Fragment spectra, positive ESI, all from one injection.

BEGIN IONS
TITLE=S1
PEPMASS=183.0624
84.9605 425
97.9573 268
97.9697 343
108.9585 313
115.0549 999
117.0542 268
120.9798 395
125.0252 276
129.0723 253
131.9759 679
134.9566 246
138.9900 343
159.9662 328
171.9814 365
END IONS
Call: Small ions: 117.0542 C5H9O3+. It comes off at 349 s.

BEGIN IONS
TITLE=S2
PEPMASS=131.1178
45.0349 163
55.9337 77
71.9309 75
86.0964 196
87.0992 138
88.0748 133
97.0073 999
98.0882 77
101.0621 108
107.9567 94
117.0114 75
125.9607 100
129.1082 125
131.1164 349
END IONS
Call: Best ion formula, uncertain: C6H15N2O+. Some main peaks are unassigned, so the spectrum may be mixed. It comes off at 350 s.

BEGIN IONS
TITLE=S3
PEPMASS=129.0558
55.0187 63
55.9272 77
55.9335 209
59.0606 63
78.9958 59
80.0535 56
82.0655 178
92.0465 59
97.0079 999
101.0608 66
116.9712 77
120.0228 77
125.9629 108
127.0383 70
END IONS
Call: Small ions: 55.0187 C3H3O+. It comes off at 350 s.

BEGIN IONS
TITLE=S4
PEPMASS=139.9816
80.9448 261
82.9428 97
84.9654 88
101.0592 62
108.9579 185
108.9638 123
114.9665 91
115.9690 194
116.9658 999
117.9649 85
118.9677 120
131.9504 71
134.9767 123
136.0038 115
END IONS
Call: Likely inorganic or metal-containing ion. It comes off at 351 s.

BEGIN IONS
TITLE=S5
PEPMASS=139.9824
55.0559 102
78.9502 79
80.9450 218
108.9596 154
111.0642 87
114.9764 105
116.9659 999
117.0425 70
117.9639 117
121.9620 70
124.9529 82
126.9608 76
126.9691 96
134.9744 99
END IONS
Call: Likely inorganic or metal-containing ion. It comes off at 352 s.

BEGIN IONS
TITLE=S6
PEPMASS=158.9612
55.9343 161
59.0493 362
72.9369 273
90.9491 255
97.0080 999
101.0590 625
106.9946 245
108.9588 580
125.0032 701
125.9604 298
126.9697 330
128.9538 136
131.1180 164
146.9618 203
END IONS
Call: Likely inorganic or metal-containing ion. It comes off at 352 s.

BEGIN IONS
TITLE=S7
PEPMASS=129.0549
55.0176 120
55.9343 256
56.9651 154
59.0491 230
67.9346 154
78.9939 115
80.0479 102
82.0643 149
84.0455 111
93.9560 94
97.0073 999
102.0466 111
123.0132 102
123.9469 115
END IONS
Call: Best ion formula, uncertain: C6H9O3+. The call may need more than this one scan. Some main peaks are unassigned, so the spectrum may be mixed. It comes off at 353 s.

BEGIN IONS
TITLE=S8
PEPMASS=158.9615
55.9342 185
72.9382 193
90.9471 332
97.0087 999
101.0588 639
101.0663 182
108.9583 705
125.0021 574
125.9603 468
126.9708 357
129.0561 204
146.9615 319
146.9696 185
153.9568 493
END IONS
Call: Likely inorganic or metal-containing ion. It comes off at 353 s.

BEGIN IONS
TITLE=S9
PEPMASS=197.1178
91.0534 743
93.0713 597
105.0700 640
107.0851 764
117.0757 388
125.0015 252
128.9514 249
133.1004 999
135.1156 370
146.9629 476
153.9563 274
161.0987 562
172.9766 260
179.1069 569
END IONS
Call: The ion is C11H17O3+. A better scan would help confirm this. It comes off at 354 s.

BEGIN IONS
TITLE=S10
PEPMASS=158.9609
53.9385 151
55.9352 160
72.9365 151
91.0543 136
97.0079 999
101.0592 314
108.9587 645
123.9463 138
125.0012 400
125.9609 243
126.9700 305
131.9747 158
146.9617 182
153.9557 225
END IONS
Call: Likely inorganic or metal-containing ion. It comes off at 354 s.

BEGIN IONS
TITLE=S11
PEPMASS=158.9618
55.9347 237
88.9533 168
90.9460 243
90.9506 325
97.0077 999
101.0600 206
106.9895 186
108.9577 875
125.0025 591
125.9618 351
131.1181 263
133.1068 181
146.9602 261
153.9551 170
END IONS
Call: Likely inorganic or metal-containing ion. It comes off at 358 s.

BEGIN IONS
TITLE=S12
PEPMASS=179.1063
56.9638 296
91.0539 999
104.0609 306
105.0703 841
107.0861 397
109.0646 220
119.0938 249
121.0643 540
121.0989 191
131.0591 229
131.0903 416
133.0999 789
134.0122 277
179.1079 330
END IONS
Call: The ion is C11H15O2+. It comes off at 358 s.

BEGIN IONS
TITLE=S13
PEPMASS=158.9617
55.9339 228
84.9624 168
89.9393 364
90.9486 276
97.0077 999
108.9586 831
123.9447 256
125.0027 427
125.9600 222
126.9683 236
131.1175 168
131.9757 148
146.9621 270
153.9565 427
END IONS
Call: Likely inorganic or metal-containing ion. It comes off at 358 s.

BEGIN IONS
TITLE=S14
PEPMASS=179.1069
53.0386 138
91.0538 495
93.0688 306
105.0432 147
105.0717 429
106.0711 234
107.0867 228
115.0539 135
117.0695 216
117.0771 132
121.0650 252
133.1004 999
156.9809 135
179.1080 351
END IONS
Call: The ion is C11H15O2+. A better scan would help confirm this. It comes off at 361 s.

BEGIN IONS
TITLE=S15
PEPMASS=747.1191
141.0180 672 C6H5O4+
231.0319 481
232.0353 365 C12H8O5+•
247.0246 386 C12H7O6+
248.0303 304 C12H8O6+•
337.0511 293
339.0482 312 C18H11O7+
354.0347 247
355.0451 999 C18H11O8+
356.0538 474 C18H12O8+•
480.0663 438 C24H16O11+•
480.0816 628 C28H16O8+•
481.0844 382
747.1299 868
END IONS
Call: Best ion formula, uncertain: C36H27O18+. Likely class: Tannins. It comes off at 361 s.

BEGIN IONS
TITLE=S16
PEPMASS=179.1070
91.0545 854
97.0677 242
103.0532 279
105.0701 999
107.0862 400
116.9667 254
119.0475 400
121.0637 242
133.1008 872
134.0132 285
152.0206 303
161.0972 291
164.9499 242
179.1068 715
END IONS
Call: The ion is C11H15O2+. It comes off at 363 s.

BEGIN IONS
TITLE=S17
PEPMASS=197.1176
79.0533 238 C6H7+
91.0545 563 C7H7+
93.0728 175
105.0699 436 C8H9+
107.0851 777 C8H11+
108.9597 184
117.0707 214 C9H9+
119.0846 169 C9H11+
133.1024 704
135.1162 301 C10H15+
146.9619 334
153.9582 238
179.1071 999 C11H15O2+
197.1171 283 precursor
END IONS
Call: Tentatively Loliolide, CC1(C)CC(O)CC2(C)OC(=O)C=C12 (C11H16O3, [M+H]+). A better scan would help confirm this. It comes off at 365 s.
Candidates for C11H16O3 [M+H]+, with the chance of each: Loliolide, CC1(C)CC(O)CC2(C)OC(=O)C=C12 54%; other 46%

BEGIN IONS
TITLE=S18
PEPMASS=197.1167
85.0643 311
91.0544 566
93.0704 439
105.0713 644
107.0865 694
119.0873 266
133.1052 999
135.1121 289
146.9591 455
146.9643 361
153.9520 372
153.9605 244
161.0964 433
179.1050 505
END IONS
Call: The ion is C11H17O3+. Some main peaks are unassigned, so the spectrum may be mixed. It comes off at 367 s.

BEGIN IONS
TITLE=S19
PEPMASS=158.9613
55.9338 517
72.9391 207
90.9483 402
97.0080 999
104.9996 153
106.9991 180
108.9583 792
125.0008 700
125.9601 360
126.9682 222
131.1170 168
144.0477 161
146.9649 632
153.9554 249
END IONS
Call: Likely inorganic or metal-containing ion. It comes off at 369 s.

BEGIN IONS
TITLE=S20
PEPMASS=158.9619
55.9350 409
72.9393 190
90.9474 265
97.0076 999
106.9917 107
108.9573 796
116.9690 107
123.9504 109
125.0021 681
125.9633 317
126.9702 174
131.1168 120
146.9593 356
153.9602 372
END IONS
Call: Likely inorganic or metal-containing ion. It comes off at 370 s.

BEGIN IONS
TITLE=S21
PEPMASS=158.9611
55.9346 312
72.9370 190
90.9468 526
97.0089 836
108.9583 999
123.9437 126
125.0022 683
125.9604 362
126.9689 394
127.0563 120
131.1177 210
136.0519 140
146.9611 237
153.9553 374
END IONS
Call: Likely inorganic or metal-containing ion. It comes off at 370 s.

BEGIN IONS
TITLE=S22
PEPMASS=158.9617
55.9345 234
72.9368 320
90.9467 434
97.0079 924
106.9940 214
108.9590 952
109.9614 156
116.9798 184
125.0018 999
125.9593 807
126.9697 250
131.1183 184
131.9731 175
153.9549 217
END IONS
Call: Likely inorganic or metal-containing ion. It comes off at 371 s.

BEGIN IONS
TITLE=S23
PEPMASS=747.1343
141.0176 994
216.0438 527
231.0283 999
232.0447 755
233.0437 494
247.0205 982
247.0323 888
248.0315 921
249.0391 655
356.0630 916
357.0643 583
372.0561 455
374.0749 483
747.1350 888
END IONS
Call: Ranked ion formulas (unconfirmed): C28H31N2O22+ (score 0.09, explains 96%). It comes off at 375 s.

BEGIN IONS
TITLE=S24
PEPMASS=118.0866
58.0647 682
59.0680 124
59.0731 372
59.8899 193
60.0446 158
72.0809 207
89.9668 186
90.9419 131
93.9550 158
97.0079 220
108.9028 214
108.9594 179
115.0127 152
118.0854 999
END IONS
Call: The ion is C5H12NO2+. A better scan would help confirm this. It comes off at 380 s.

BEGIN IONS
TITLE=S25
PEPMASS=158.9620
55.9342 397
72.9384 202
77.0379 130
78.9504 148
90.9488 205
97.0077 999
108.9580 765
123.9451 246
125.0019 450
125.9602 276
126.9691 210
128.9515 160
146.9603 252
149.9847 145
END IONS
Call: Likely inorganic or metal-containing ion. It comes off at 381 s.

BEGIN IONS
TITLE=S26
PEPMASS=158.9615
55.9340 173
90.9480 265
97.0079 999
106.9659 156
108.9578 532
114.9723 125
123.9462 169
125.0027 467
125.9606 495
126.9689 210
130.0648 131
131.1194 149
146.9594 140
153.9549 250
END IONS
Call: Likely inorganic or metal-containing ion. It comes off at 382 s.

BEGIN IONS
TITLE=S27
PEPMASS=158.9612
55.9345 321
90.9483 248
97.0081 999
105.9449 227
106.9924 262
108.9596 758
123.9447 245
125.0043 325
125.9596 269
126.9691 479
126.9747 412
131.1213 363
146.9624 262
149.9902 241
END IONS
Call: Likely inorganic or metal-containing ion. It comes off at 383 s.

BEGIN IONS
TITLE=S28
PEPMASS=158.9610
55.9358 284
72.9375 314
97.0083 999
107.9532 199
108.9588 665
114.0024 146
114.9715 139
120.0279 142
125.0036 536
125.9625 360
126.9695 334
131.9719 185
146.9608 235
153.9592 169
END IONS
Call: Likely inorganic or metal-containing ion. It comes off at 386 s.

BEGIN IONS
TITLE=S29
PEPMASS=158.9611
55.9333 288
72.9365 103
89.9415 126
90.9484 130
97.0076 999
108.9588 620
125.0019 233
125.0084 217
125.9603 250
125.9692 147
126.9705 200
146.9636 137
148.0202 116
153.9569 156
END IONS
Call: Likely inorganic or metal-containing ion. It comes off at 388 s.

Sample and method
Species: Dictyotales
Acquired on: UHPLC-ESI-MS qTof
Preparation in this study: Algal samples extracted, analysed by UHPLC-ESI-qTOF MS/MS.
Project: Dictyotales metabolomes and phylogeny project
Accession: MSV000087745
